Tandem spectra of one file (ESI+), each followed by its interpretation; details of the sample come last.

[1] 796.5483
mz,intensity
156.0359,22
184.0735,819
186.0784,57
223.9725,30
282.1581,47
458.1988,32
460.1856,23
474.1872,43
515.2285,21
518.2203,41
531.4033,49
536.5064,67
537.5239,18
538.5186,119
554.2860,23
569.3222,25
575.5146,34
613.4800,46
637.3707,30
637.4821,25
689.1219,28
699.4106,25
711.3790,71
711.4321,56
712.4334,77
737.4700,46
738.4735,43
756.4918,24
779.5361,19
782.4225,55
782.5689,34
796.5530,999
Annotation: C44H79NO9P+; most likely C44H78NO9P as [M+H]+. No structure assigned. (p = 0.75). Retention 900 s.
Peaks: 796.5530 = precursor | 613.4800 = C32H70O8P+ | 538.5186 = C34H68NO3+ | 531.4033 = C33H55O5+ | 184.0735 = C5H15NO4P+

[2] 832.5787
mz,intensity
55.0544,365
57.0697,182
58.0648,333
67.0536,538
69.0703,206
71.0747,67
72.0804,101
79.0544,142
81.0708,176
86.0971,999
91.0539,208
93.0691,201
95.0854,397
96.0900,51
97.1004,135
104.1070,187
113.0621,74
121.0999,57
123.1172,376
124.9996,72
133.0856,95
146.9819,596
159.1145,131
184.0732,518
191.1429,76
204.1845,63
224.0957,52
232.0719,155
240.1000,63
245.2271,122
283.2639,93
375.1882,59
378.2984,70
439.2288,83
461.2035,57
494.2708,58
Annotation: Small ions: 133.0856 C6H13O3+, 123.1172 C9H15+, 104.1070 C5H14NO+, 95.0854 C7H11+, 91.0539 C7H7+, 79.0544 C6H7+, 72.0804 C4H10N+, 69.0703 C5H9+, 58.0648 C3H8N+, 57.0697 C4H9+, 55.0544 C4H7+. Commonly read as 104.1070 (choline), 91.0539 (benzyl or tropylium), though other structures fit. Retention 903 s.

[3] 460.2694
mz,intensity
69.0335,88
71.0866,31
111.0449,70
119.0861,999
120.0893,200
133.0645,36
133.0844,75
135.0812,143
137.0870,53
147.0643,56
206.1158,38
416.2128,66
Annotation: Composition C26H38NO6+; not identified further. This scan alone may not settle the call. (p = 0.90). Retention 906 s.
Peaks: 147.0643 = C6H11O4+ | 135.0812 = C9H11O+ | 119.0861 = C9H11+ | 111.0449 = C6H7O2+ | 69.0335 = C4H5O+

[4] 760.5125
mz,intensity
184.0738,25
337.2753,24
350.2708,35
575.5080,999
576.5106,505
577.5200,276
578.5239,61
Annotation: Composition C40H75NO10P+; not identified further. Retention 900 s.

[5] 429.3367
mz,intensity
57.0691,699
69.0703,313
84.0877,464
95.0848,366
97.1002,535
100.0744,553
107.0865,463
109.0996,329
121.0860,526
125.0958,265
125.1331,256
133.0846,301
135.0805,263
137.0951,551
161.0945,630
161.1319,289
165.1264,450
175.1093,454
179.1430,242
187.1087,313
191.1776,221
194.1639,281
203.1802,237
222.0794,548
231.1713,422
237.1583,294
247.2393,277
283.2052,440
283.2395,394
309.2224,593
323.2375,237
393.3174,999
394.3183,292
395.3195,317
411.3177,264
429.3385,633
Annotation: Tentative composition C28H45O3+. Retention 892 s.

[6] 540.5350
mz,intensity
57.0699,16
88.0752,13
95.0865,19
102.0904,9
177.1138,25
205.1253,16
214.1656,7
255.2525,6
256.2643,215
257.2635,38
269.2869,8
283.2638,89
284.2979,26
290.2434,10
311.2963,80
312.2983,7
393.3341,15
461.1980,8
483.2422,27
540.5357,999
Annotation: Composition C34H70NO3+; not identified further. This scan alone may not settle the call. (p = 0.93). Retention 902 s.
Peaks: 540.5357 = precursor | 283.2638 = C18H35O2+ | 256.2643 = C16H34NO+ | 95.0865 = C7H11+ | 88.0752 = C4H10NO+ | 57.0699 = C4H9+

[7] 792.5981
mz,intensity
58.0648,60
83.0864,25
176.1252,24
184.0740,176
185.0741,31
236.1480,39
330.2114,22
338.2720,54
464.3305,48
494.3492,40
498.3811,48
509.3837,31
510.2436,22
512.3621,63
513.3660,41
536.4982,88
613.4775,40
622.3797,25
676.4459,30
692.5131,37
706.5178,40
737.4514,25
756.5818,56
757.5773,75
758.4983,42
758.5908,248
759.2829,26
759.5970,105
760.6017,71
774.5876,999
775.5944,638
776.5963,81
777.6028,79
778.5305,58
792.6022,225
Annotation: Losses from the precursor: H2O to 774.5876. Small ions: 58.0648 C3H8N+. Retention 895 s.

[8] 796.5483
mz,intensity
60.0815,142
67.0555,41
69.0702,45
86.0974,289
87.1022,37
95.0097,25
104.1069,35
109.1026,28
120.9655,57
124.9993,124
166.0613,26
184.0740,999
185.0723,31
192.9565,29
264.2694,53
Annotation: C44H79NO9P+; most likely C44H78NO9P as [M+H]+. No structure assigned. Likely class: Glycerophospholipids. (p = 0.78). Retention 899 s.
Peaks: 264.2694 = C18H34N+ | 184.0740 = C5H15NO4P+ | 124.9993 = C2H6O4P+ | 86.0974 = C5H12N+ | 69.0702 = C5H9+ | 60.0815 = C3H10N+

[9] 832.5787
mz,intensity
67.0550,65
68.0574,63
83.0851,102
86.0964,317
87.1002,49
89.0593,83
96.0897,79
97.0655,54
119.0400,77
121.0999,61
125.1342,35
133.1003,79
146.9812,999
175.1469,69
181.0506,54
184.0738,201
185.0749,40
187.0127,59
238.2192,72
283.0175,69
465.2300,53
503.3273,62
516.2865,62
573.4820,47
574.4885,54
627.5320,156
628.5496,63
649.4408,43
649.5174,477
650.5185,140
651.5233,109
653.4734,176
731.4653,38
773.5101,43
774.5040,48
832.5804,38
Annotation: Small ions: 89.0593 C4H9O2+, 86.0964 C5H12N+, 83.0851 C6H11+. Retention 904 s.

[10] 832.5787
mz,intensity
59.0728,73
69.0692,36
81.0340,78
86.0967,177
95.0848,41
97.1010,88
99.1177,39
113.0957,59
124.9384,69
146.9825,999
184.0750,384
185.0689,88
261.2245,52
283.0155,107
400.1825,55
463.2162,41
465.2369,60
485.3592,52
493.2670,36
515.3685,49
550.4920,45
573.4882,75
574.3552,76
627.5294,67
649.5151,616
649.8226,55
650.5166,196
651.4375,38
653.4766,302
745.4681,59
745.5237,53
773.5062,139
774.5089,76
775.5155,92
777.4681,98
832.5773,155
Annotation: Losses from the precursor: C3H9N to 773.5062. Small ions: 113.0957 C7H13O+, 97.1010 C7H13+, 86.0967 C5H12N+. Retention 903 s.

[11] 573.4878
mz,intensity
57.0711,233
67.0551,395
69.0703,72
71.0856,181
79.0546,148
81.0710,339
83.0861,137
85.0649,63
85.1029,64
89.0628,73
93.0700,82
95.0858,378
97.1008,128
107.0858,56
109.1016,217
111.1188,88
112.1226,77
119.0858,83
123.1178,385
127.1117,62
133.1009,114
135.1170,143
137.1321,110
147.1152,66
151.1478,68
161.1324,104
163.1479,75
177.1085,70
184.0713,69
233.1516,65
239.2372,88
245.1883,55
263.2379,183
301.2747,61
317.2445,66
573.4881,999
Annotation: Tentative composition C37H65O4+. (p = 0.84). Retention 901 s.
Peaks: 573.4881 = precursor | 301.2747 = C18H37O3+ | 263.2379 = C18H31O+ | 239.2372 = C16H31O+ | 163.1479 = C12H19+ | 161.1324 = C12H17+ | 151.1478 = C11H19+ | 137.1321 = C10H17+ | 135.1170 = C10H15+ | 133.1009 = C10H13+ | 127.1117 = C8H15O+ | 123.1178 = C9H15+ | 119.0858 = C9H11+ | 109.1016 = C8H13+ | 107.0858 = C8H11+ | 97.1008 = C7H13+ | 95.0858 = C7H11+ | 93.0700 = C7H9+ | 85.0649 = C5H9O+ | 83.0861 = C6H11+ | 79.0546 = C6H7+ | 71.0856 = C5H11+ | 69.0703 = C5H9+ | 67.0551 = C5H7+

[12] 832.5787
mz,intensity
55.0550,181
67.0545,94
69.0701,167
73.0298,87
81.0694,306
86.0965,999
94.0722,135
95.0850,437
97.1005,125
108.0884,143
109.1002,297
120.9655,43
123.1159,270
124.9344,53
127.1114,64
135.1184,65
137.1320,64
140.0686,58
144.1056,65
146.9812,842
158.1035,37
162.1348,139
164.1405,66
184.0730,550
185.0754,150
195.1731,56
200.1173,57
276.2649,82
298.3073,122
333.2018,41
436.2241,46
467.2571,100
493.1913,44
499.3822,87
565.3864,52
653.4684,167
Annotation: Small ions: 127.1114 C8H15O+, 86.0965 C5H12N+, 69.0701 C5H9+, 67.0545 C5H7+. Retention 904 s.

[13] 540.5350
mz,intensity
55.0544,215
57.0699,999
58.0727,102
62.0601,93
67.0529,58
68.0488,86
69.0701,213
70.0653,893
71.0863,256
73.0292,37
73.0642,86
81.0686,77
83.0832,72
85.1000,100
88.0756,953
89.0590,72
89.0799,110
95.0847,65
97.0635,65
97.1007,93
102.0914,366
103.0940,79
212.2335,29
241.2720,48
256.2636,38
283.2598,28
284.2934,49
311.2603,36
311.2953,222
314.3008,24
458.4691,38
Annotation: Composition C34H70NO3+; not identified further. This scan alone may not settle the call. (p = 0.92). Retention 903 s.
Peaks: 311.2953 = C20H39O2+ | 102.0914 = C5H12NO+ | 97.1007 = C7H13+ | 95.0847 = C7H11+ | 88.0756 = C4H10NO+ | 73.0642 = C4H9O+ | 71.0863 = C5H11+ | 70.0653 = C4H8N+ | 69.0701 = C5H9+ | 68.0488 = C4H6N+ | 62.0601 = C2H8NO+ | 57.0699 = C4H9+ | 55.0544 = C4H7+

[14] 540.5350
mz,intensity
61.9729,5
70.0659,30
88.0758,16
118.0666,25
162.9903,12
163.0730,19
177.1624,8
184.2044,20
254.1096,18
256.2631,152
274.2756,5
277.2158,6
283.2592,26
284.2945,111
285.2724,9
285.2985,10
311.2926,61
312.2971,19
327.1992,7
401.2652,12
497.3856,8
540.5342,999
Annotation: Composition C34H70NO3+; not identified further. This scan alone may not settle the call. (p = 0.93). Retention 903 s.
Peaks: 540.5342 = precursor | 284.2945 = C18H38NO+ | 256.2631 = C16H34NO+ | 88.0758 = C4H10NO+ | 70.0659 = C4H8N+

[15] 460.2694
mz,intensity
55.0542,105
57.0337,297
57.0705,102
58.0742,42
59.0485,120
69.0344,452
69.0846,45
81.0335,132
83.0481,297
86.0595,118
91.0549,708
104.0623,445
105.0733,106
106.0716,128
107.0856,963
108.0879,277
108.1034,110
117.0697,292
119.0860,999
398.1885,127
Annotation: Tentative composition C26H38NO6+. This scan alone may not settle the call. (p = 0.80). Retention 904 s.
Peaks: 119.0860 = C9H11+ | 117.0697 = C9H9+ | 107.0856 = C8H11+ | 104.0623 = C8H8+• | 91.0549 = C7H7+ | 86.0595 = C4H8NO+ | 81.0335 = C5H5O+ | 69.0344 = C4H5O+ | 59.0485 = C3H7O+ | 57.0705 = C4H9+ | 57.0337 = C3H5O+ | 55.0542 = C4H7+

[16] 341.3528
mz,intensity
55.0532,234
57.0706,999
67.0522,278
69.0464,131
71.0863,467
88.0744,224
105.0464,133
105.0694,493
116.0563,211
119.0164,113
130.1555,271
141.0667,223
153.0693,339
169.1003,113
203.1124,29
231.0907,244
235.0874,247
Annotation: Composition C21H45N2O+; not identified further. This scan alone may not settle the call. Retention 890 s.

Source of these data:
Organism: Tolypocladium inflatum
Mass spectrometer: 6545 Q-TOF LC/MS
Preparation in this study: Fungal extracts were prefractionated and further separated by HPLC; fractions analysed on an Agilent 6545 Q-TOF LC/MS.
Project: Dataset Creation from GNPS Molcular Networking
